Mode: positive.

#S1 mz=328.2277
103.058 / 8
110.073 / 10
120.084 / 26
129.105 / 9
130.091 / 8
136.080 / 15
147.050 / 6
147.116 / 7 [C11H15+]
156.113 / 9
157.113 / 6
157.133 / 6
158.098 / 10
162.099 / 8
168.083 / 6
169.138 / 7
173.132 / 12 [C13H17+]
175.120 / 17
183.153 / 13
184.156 / 7
185.167 / 19
203.121 / 7
212.146 / 9
215.140 / 11
229.158 / 100 [C16H21O+ (C5H9NO lost)]
230.162 / 7
244.169 / 8 [C16H22NO+ (C5H8O lost)]
264.174 / 8 [C19H22N+ (C2H8O2 lost)]
271.181 / 7
Ion formula probably C21H30NO2+. The call may need more than this one scan. Elutes at 2.3 min.

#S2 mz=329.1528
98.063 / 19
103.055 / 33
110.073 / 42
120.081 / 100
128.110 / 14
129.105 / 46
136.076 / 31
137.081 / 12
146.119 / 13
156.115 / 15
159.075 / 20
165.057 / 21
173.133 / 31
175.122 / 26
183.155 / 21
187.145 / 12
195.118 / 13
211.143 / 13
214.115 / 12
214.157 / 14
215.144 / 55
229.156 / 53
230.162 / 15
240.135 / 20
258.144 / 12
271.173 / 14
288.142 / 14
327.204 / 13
Small ions: 173.133 C13H17+, 120.081 C8H10N+, 103.055 C8H7+. Elutes at 2.3 min.

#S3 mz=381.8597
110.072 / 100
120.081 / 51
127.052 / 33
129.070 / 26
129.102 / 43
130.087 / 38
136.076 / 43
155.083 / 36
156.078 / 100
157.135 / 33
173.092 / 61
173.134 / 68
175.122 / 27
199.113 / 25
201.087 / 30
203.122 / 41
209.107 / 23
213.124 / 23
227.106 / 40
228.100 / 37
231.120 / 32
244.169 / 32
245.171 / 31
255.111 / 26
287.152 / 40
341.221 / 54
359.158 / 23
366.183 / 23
Small ions: 136.076 C8H10NO+, 130.087 C6H12NO2+, 129.102 C6H13N2O+, 129.070 C10H9+, 120.081 C8H10N+. Elutes at 2.3 min.

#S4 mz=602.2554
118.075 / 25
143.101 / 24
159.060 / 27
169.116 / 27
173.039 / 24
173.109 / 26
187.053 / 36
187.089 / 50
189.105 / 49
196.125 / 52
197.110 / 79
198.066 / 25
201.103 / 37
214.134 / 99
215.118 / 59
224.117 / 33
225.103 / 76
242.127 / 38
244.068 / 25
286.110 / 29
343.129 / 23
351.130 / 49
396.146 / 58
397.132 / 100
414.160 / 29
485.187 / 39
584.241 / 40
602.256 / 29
Precursor loses H2O to 584.241. Elutes at 2.4 min.

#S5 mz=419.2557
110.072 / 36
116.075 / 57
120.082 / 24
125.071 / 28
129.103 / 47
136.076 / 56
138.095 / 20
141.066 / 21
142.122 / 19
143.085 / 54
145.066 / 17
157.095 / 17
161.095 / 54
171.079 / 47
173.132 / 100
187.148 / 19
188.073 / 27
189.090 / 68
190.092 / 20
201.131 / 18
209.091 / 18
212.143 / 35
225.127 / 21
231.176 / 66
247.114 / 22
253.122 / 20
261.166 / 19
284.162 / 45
Small ions: 173.132 C13H17+, 136.076 C8H10NO+. Elutes at 2.3 min.

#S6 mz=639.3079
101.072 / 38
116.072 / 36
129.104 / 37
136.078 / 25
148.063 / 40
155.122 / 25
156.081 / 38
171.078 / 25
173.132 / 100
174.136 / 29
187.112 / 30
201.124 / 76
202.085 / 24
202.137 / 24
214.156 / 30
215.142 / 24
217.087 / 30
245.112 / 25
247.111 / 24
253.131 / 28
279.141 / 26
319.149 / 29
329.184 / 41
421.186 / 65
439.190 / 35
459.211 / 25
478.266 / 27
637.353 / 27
Small ions: 173.132 C13H17+, 156.081 C11H10N+. Elutes at 2.3 min.

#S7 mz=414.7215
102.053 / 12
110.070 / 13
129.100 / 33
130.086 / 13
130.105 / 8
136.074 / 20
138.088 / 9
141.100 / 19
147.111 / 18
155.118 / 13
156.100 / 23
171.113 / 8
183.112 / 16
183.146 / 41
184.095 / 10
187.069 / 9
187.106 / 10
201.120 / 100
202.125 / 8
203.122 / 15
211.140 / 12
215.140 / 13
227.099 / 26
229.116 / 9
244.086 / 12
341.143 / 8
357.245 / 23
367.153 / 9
Small ions: 102.053 C4H8NO2+. Elutes at 2.4 min.

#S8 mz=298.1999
70.023 / 4
103.054 / 22 [C8H7+]
107.087 / 4
110.072 / 6
115.056 / 4
120.081 / 100 [C8H10N+]
121.085 / 11
125.169 / 4
129.100 / 8
132.079 / 6 [C9H10N+]
133.034 / 7
134.032 / 4
137.077 / 4
146.059 / 4
150.018 / 4
150.056 / 5
153.028 / 4
158.062 / 4
170.060 / 5
187.103 / 5
192.074 / 5
203.117 / 5
212.873 / 4
222.094 / 4
227.162 / 4
233.157 / 4
239.165 / 4
287.141 / 4
Ion formula probably C16H28NO4+. Elutes at 2.3 min.

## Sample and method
Species: Homo sapiens
Instrument: maXis
Preparation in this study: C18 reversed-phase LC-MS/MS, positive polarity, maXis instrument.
Sample: clinical group: inflammatory bowel disease; method: C18 LC-MS/MS, positive mode, maXis; material: stool
Title: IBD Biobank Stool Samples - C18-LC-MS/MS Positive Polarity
Keywords: Human, IBD, Stool
Repository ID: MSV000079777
